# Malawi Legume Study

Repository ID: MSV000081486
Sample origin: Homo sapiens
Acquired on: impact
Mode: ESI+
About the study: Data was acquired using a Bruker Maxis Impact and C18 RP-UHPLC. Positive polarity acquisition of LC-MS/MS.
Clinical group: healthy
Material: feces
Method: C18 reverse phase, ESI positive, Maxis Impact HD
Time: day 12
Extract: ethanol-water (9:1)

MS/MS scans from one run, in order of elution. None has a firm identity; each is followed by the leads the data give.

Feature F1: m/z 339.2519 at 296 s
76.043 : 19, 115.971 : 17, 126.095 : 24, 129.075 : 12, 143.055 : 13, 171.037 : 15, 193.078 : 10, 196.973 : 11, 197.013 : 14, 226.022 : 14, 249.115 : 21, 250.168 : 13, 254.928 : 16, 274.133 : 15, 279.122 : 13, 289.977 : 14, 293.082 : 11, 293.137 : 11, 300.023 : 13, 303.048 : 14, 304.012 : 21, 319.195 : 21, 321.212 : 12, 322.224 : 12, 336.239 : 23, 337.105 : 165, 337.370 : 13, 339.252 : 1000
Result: Tentative composition C18H36NaO4+. This scan alone may not settle the call.

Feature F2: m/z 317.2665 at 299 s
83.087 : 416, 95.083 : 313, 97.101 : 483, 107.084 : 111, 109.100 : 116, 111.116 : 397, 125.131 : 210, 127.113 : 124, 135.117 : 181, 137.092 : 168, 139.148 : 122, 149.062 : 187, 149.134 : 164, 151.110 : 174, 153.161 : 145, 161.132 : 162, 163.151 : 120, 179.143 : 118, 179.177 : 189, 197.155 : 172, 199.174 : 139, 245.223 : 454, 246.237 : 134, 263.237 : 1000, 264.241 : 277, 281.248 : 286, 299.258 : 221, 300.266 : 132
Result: Ion C18H37O4+, likely [M+H]+ of C18H36O4; structure open. This scan alone may not settle the call. Estimated probability 0.82.
Peak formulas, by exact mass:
83.087: C6H11+
97.101: C7H13+
109.100: C8H13+
111.116: C8H15+
135.117: C10H15+ (loss of C8H22O4)
139.148: C10H19+ (loss of C8H18O4)
149.134: C11H17+ (loss of C7H20O4)
161.132: C12H17+ (loss of C6H20O4)
263.237: C18H31O+ (loss of 3 H2O)
281.248: C18H33O2+ (loss of 2 H2O)
299.258: C18H35O3+ (loss of H2O)
Possible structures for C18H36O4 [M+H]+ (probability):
9,10-Dihydroxystearic acid, CCCCCCCCC(O)C(O)CCCCCCCC(=O)O, p=0.37
9,18-dihydroxyoctadecanoic acid, O=C(O)CCCCCCCC(O)CCCCCCCCCO, p=0.06
something else, p=0.57

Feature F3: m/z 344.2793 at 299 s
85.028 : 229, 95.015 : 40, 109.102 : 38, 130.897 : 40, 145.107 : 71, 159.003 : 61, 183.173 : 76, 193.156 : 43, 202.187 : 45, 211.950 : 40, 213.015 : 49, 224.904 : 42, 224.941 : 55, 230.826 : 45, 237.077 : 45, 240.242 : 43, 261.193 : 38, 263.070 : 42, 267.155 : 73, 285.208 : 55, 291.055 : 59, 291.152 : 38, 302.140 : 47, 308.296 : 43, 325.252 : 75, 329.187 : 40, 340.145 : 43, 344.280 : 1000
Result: Tentative composition C19H38NO4+.
